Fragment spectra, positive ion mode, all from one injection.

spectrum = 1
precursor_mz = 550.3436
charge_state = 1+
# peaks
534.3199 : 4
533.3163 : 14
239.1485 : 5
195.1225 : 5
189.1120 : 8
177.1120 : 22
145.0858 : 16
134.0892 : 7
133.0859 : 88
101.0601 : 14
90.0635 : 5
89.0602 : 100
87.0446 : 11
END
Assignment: Tentatively OCCOCCOCCOCC(COCCOCCO)(COCCOCCO)COCCOCCO or a related isomer (C23H48O13, [M+NH4]+). Estimated probability 0.51. It comes off at 2.2 min.
Fragment ions: 533.3163 C23H49O13+ (loss of NH3); 239.1485 C10H23O6+; 195.1225 C8H19O5+; 189.1120 C9H17O4+; 177.1120 C8H17O4+; 145.0858 C7H13O3+; 133.0859 C6H13O3+; 101.0601 C5H9O2+; 89.0602 C4H9O2+; 87.0446 C4H7O2+

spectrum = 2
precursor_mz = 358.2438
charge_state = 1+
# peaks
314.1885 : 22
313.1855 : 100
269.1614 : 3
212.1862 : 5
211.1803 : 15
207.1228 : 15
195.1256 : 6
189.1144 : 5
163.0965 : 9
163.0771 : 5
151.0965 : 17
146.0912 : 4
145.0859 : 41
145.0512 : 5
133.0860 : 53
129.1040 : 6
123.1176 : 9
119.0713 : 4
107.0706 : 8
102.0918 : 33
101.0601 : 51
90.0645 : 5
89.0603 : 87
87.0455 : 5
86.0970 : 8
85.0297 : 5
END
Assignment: Best ion formula, uncertain: C15H36NO8+. A better scan would help confirm this. Estimated probability 0.81. It comes off at 1.4 min.
Fragment ions: 313.1855 C13H29O8+ (loss of C2H7N); 163.0965 C7H15O4+ (loss of C8H21NO4); 151.0965 C6H15O4+; 145.0859 C7H13O3+; 133.0860 C6H13O3+; 123.1176 C9H15+; 107.0706 C4H11O3+; 101.0601 C5H9O2+; 89.0603 C4H9O2+

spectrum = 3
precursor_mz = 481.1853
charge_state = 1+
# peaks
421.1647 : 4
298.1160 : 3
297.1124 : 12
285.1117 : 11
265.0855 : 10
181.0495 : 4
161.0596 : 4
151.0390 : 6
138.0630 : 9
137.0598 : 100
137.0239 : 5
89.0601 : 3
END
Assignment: Ion C27H29O8+, likely [M+H]+ of C27H28O8; structure open. Estimated probability 0.77. It comes off at 2.7 min.
Fragment ions: 297.1124 C18H17O4+ (loss of C9H12O4); 285.1117 C17H17O4+ (loss of C10H12O4); 265.0855 C17H13O3+; 181.0495 C9H9O4+; 161.0596 C10H9O2+; 151.0390 C8H7O3+; 137.0598 C8H9O2+; 137.0239 C7H5O3+

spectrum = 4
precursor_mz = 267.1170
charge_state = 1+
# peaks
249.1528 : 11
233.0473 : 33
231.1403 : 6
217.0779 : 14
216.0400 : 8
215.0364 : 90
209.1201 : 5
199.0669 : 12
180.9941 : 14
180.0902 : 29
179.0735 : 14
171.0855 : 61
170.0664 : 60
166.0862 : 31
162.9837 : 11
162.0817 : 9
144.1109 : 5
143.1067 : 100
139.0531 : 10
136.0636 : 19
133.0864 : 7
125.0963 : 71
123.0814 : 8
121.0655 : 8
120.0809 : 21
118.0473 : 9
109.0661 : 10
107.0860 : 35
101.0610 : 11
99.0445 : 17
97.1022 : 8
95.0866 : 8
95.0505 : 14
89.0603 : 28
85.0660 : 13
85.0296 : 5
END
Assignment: Small ions: 121.0655 C8H9O+, 120.0809 C8H10N+, 107.0860 C8H11+, 99.0445 C5H7O2+, 89.0603 C4H9O2+. Often a marker: 120.0809 (phenylalanine immonium), 89.0603 (polyethylene glycol unit); isomers are possible. No formula scored well. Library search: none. It comes off at 1.0 min.

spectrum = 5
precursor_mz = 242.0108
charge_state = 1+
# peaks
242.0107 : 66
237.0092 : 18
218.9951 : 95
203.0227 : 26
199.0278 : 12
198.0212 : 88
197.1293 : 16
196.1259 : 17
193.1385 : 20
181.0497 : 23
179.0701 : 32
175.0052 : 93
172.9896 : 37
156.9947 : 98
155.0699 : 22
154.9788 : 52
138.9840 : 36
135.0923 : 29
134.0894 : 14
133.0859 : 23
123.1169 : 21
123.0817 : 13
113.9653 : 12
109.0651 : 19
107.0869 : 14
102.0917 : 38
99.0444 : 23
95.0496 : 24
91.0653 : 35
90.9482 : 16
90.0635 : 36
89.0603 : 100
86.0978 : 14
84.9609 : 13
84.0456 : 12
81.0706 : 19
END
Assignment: Reads as iron adduct ion (FeC8H12NO4+). Estimated probability 0.73. It comes off at 0.8 min.

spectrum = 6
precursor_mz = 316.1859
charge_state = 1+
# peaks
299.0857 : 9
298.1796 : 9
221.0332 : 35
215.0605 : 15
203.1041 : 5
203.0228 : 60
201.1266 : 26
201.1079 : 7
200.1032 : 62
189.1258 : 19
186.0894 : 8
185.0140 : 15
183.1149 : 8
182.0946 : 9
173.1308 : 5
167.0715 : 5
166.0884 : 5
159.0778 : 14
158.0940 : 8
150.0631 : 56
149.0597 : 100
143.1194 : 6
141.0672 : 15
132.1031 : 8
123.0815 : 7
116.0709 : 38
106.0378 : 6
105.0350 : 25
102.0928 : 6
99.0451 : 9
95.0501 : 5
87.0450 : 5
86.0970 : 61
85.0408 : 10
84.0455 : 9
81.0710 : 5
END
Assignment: Small ions: 116.0709 C5H10NO2+, 86.0970 C5H12N+. Often a marker: 86.0970 (leucine or isoleucine immonium); isomers are possible. No formula scored well. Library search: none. It comes off at 0.8 min.

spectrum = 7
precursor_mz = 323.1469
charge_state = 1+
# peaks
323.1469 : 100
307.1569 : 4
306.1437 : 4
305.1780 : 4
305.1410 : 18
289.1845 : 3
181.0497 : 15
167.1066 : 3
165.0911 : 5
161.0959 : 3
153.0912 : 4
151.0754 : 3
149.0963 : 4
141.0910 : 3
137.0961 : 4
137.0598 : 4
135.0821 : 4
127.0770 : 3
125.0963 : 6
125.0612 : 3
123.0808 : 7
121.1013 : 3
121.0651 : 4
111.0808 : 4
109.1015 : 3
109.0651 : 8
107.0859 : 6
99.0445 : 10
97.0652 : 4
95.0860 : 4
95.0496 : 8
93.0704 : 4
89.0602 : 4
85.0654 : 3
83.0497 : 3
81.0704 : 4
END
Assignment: Ion C15H24NaO6+, likely [M+Na]+ of C15H24O6; structure open. Estimated probability 0.85. It comes off at 2.5 min.
Fragment ions: 323.1469 C15H24NaO6+ precursor; 181.0497 C9H9O4+ (loss of C6H15NaO2); 167.1066 C10H15O2+ (loss of C5H9NaO4); 165.0911 C10H13O2+ (loss of C5H11NaO4); 161.0959 C11H13O+ (loss of C4H11NaO5); 153.0912 C9H13O2+ (loss of C6H11NaO4); 151.0754 C9H11O2+ (loss of C6H13NaO4); 149.0963 C10H13O+ (loss of C5H11NaO5); 141.0910 C8H13O2+ (loss of C7H11NaO4); 137.0961 C9H13O+ (loss of C6H11NaO5); 137.0598 C8H9O2+ (loss of C7H15NaO4); 121.1013 C9H13+; 121.0651 C8H9O+; 111.0808 C7H11O+; 109.1015 C8H13+; 109.0651 C7H9O+; 107.0859 C8H11+; 99.0445 C5H7O2+; 97.0652 C6H9O+; 95.0860 C7H11+; 95.0496 C6H7O+; 93.0704 C7H9+; 89.0602 C4H9O2+; 85.0654 C5H9O+; 83.0497 C5H7O+; 81.0704 C6H9+

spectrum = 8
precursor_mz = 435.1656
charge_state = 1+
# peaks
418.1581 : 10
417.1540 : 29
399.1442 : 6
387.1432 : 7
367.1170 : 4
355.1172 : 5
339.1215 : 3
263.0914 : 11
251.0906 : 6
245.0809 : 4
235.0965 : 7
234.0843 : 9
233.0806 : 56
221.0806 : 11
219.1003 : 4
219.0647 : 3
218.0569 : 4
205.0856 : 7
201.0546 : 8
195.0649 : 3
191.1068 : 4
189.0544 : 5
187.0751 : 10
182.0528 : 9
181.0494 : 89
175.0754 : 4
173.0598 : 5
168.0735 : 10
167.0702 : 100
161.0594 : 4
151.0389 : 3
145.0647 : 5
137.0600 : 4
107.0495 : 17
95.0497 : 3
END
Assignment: Tentatively Ciwujiatone, COc1cc(C(=O)C2COC(c3cc(OC)c(O)c(OC)c3)C2CO)cc(OC)c1O or a related isomer (C22H26O9, [M+H]+). Class: Furanoid lignans. Estimated probability 0.52. It comes off at 2.5 min.
Candidates for C22H26O9 [M+H]+, with the chance of each: 0.30 Ciwujiatone, COc1cc(C(=O)C2COC(c3cc(OC)c(O)c(OC)c3)C2CO)cc(OC)c1O; 0.70 none of these
Fragment ions: 417.1540 C22H25O8+ (loss of H2O); 399.1442 C22H23O7+ (loss of 2 H2O); 387.1432 C21H23O7+ (loss of CH4O2); 367.1170 C21H19O6+ (loss of CH8O3); 355.1172 C20H19O6+ (loss of C2H8O3); 263.0914 C14H15O5+ (loss of C8H12O4); 251.0906 C13H15O5+ (loss of C9H12O4); 235.0965 C13H15O4+; 233.0806 C13H13O4+; 221.0806 C12H13O4+; 205.0856 C12H13O3+; 201.0546 C12H9O3+; 189.0544 C11H9O3+; 187.0751 C12H11O2+; 181.0494 C9H9O4+; 173.0598 C11H9O2+; 167.0702 C9H11O3+; 145.0647 C10H9O+; 107.0495 C7H7O+

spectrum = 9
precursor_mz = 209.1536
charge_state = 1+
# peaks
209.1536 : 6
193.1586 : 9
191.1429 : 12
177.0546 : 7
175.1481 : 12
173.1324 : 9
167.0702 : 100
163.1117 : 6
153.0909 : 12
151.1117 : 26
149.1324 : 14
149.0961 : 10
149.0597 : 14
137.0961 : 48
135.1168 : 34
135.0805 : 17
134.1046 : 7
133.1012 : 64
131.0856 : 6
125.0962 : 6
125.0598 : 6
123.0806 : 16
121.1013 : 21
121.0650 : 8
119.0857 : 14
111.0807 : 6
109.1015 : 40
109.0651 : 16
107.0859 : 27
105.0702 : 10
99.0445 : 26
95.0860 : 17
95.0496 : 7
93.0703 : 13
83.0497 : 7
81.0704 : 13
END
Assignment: Composition C13H21O2+; not identified further. Estimated probability 1.00. It comes off at 2.7 min.
Fragment ions: 209.1536 C13H21O2+ precursor; 191.1429 C13H19O+ (loss of H2O); 173.1324 C13H17+ (loss of 2 H2O); 163.1117 C11H15O+ (loss of C2H6O); 153.0909 C9H13O2+ (loss of C4H8); 151.1117 C10H15O+ (loss of C3H6O); 149.1324 C11H17+ (loss of C2H4O2); 149.0961 C10H13O+ (loss of C3H8O); 137.0961 C9H13O+ (loss of C4H8O); 135.1168 C10H15+ (loss of C3H6O2); 133.1012 C10H13+ (loss of C3H8O2); 131.0856 C10H11+ (loss of C3H10O2); 125.0598 C7H9O2+ (loss of C6H12); 121.1013 C9H13+ (loss of C4H8O2); 121.0650 C8H9O+ (loss of C5H12O); 119.0857 C9H11+ (loss of C4H10O2); 111.0807 C7H11O+ (loss of C6H10O); 109.1015 C8H13+ (loss of C5H8O2); 109.0651 C7H9O+ (loss of C6H12O); 107.0859 C8H11+ (loss of C5H10O2); 105.0702 C8H9+ (loss of C5H12O2); 99.0445 C5H7O2+ (loss of C8H14); 95.0860 C7H11+ (loss of C6H10O2); 95.0496 C6H7O+ (loss of C7H14O); 93.0703 C7H9+ (loss of C6H12O2); 83.0497 C5H7O+ (loss of C8H14O); 81.0704 C6H9+ (loss of C7H12O2)

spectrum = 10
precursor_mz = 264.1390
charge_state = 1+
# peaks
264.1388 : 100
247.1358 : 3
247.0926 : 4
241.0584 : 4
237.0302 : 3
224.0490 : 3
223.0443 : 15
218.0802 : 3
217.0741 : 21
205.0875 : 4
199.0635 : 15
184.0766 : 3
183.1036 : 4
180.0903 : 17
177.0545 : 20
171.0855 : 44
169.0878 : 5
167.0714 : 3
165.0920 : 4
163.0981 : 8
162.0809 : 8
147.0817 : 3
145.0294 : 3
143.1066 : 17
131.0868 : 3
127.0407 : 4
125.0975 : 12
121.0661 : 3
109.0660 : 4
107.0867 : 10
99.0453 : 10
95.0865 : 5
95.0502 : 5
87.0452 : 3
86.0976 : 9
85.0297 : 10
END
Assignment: Small ions: 143.1066 C8H15O2+. No formula scored well. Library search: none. It comes off at 1.0 min.

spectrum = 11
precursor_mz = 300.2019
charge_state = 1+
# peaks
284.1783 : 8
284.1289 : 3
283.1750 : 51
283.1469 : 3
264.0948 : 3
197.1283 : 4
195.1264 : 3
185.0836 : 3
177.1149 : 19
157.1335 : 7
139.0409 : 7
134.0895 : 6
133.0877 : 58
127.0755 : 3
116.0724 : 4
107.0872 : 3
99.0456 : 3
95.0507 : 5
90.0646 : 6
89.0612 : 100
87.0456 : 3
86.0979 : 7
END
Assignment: Composition C12H30NO7+; not identified further. Another ion of the same compound would help confirm this. Some main peaks are unassigned, so the spectrum may be mixed. It comes off at 1.7 min.

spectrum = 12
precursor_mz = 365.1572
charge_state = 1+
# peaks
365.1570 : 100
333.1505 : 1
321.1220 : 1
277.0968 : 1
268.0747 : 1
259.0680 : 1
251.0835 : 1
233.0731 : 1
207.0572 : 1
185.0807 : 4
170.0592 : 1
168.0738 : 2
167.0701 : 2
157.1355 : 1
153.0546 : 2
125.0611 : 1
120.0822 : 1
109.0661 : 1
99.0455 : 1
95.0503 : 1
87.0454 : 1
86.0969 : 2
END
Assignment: Small ions: 153.0546 C8H9O3+, 86.0969 C5H12N+. Often a marker: 86.0969 (leucine or isoleucine immonium); isomers are possible. No formula scored well. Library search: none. It comes off at 1.8 min.

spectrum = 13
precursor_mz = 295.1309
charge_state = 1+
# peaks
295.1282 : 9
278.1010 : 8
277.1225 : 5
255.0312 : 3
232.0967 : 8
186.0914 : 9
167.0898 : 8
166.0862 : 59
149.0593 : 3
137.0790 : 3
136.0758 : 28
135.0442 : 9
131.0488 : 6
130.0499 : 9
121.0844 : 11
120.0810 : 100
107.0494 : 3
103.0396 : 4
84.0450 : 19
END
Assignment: Small ions: 136.0758 C8H10NO+, 130.0499 C5H8NO3+, 120.0810 C8H10N+, 84.0450 C4H6NO+. Often a marker: 136.0758 (tyrosine immonium), 120.0810 (phenylalanine immonium), 84.0450 (glutamate or glutamine fragment); isomers are possible. Candidate ion formulas, none certain: C11H23N2O5S+ 0.24. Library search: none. It comes off at 1.5 min.

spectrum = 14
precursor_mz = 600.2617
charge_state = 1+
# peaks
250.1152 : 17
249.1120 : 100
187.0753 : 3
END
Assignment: Candidate ion formulas, none certain: C23H42N3O15+ 0.59. If right, neutral C23H41N3O15, [M+H]+. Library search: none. It comes off at 2.3 min.

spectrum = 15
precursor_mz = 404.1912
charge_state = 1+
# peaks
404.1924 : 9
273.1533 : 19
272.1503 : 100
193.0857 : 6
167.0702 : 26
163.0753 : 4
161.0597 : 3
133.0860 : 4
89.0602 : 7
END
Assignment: Ion C19H26N5O5+, likely [M+H]+ of C19H25N5O5; structure open. Estimated probability 0.85. It comes off at 2.8 min.
Candidates for C19H25N5O5 [M+H]+, with the chance of each: 0.18 CCCCCC(=O)Cc1cnc2c3ncn(C4OC(CO)C(O)C4O)c3ncn12 (in silico); 0.03 Nc1nc(C#CCCCC2(O)CCC2)nc2c1ncn2C1OC(CO)C(O)C1O; 0.79 none of these
Fragment ions: 404.1924 C19H26N5O5+ precursor; 272.1503 C14H18N5O+ (loss of C5H8O4); 193.0857 C11H13O3+; 167.0702 C9H11O3+; 163.0753 C10H11O2+

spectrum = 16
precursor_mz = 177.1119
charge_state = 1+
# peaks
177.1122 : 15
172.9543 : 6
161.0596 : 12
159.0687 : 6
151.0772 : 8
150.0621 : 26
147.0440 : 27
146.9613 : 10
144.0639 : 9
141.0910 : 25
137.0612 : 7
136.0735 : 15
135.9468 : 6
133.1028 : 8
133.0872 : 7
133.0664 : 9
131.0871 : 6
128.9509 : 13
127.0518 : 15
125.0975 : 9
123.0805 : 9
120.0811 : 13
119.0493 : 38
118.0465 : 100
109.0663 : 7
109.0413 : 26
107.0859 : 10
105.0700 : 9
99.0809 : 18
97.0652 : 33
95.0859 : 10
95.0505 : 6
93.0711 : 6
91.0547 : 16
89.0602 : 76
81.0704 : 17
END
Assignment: The ion at 89.0602 would be the monomer if this is a proton-bound dimer. Precursor loses 2 H2O to 141.0910. Small ions: 120.0811 C8H10N+, 99.0809 C6H11O+, 89.0602 C4H9O2+. Often a marker: 89.0602 (polyethylene glycol unit); isomers are possible. No formula scored well. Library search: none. It comes off at 1.0 min.

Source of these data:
Source: Homo sapiens
Mass spectrometer: Q Exactive
Preparation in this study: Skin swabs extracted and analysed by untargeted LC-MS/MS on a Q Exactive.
Run details: material: skin swab
Project: MS Person Group 2
MassIVE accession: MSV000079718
